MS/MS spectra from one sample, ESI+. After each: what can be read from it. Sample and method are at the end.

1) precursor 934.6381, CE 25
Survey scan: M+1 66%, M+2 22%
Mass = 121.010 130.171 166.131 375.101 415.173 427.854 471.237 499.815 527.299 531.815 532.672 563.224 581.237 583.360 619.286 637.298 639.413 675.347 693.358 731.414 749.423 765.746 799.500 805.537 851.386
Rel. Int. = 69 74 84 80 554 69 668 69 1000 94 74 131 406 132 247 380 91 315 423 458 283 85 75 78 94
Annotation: Best ion formula, uncertain: C56H88NO10+. Confidence 0.81. RT = 886 s.
Fragment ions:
  m/z 415.173 C23H27O7+
  m/z 471.237 C27H35O7+
  m/z 527.299 C34H41NO4+•
  m/z 583.360 C35H51O7+
  m/z 637.298 C36H45O10+
  m/z 693.358 C40H53O10+
  m/z 749.423 C44H61O10+
  m/z 805.537 C53H73O6+

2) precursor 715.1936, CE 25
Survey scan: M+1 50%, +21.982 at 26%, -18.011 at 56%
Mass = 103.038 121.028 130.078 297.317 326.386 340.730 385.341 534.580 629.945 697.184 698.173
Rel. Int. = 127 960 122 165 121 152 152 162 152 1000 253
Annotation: Formula candidates: C45H31O9+ 0.34. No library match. RT = 875 s

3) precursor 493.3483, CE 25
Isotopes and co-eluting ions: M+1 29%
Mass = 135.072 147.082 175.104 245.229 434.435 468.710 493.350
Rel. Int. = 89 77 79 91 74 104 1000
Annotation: Best ion formula, uncertain: C27H50NaO6+. This scan alone may not settle the call. RT = 923 s

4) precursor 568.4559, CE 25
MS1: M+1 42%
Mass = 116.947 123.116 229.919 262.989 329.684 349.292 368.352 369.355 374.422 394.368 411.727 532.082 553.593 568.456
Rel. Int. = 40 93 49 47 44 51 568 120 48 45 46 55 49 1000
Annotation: Best ion formula, uncertain: C33H62NO6+. This scan alone may not settle the call. RT = 902 s

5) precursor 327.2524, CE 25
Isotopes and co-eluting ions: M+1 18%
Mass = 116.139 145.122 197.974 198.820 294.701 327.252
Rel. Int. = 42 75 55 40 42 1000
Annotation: Best ion formula, uncertain: C19H35O4+. RT = 910 s

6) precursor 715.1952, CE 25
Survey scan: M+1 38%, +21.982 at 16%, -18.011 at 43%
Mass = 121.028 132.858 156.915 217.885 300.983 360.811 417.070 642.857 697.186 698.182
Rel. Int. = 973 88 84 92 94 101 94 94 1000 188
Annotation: Formula candidates: C33H35N2O16+ 0.27. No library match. RT = 804 s

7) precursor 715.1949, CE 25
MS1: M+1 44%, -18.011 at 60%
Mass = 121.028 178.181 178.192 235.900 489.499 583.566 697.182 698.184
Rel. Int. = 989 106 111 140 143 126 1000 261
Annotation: Mass differences fit H2O to 697.182. Formula candidates: C45H31O9+ 0.42. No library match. RT = 842 s

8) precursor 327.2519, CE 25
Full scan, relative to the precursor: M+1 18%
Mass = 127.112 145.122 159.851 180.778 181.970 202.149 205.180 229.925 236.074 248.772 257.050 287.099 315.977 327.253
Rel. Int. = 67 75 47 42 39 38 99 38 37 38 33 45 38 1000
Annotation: Ion formula C19H35O4+; adduct and structure open. This scan alone may not settle the call. RT = 928 s

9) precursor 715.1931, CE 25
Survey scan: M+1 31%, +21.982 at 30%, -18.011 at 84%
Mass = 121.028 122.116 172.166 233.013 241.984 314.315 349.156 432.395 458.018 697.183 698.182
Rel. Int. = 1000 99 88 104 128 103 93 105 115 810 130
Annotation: Formula candidates: C28H40KN2O17+ 0.46. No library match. RT = 840 s

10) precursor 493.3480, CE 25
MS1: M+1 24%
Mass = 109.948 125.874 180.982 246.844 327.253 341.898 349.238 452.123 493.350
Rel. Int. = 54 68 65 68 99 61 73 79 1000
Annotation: Best ion formula, uncertain: C27H50NaO6+. This scan alone may not settle the call. RT = 916 s

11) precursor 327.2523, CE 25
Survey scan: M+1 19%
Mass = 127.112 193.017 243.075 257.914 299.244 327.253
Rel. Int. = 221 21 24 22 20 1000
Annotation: Best ion formula, uncertain: C19H35O4+. Confidence 0.89. RT = 912 s.
Fragment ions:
  m/z 127.112 C8H15O+
  m/z 327.253 C19H35O4+ precursor

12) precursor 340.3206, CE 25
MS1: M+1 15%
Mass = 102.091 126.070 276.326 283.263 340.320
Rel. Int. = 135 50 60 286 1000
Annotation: Ion formula C21H42NO2+; adduct and structure open. RT = 782 s

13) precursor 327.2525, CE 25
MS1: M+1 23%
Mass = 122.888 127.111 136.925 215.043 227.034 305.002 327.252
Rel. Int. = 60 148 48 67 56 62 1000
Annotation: Ion formula C19H35O4+; adduct and structure open. This scan alone may not settle the call. RT = 931 s

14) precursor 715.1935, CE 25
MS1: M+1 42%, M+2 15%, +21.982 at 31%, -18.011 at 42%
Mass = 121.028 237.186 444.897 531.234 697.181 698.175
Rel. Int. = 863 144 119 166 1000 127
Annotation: Mass differences fit H2O to 697.181. Formula candidates: C38H36O12P+ 0.34. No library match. RT = 857 s

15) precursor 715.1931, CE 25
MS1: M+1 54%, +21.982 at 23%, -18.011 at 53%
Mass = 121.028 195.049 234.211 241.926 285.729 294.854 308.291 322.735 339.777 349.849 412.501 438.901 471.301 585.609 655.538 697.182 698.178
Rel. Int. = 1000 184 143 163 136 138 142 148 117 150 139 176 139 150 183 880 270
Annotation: No formula scored well. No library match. RT = 785 s

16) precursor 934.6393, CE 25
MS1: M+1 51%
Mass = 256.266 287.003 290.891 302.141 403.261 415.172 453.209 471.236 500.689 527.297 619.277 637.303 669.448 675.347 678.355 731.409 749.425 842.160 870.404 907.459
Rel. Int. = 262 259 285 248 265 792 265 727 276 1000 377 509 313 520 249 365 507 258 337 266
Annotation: Best ion formula, uncertain: C56H88NO10+. This scan alone may not settle the call. RT = 884 s

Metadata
Organism or sample type: Hevea spruceana
MS platform: Thermo LTQ XL
Method: positive mode, reversed phase C18
Material: latex
Sample metadata: chromatography: Reversed phase; CERI L-column3 C18 Metal-Free column (100 x 2mm, 2µm); sample source: Latex; species: H. spruceana
Project: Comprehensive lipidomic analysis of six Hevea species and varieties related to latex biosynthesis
